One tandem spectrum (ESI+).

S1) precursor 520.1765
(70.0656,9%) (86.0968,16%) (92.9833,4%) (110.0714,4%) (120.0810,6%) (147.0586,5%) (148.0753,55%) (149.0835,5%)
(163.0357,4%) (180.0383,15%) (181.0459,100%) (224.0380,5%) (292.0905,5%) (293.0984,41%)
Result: Fragments with one fitting formula: 120.0810 C8H10N+, 86.0968 C5H12N+, 70.0656 C4H8N+. Retention 7.5 min.

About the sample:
Listed for the study as a whole: Bacteria, Fungi
Instrument: Q Exactive Plus
Setting: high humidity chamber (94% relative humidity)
Material: building material coupon swab
Project: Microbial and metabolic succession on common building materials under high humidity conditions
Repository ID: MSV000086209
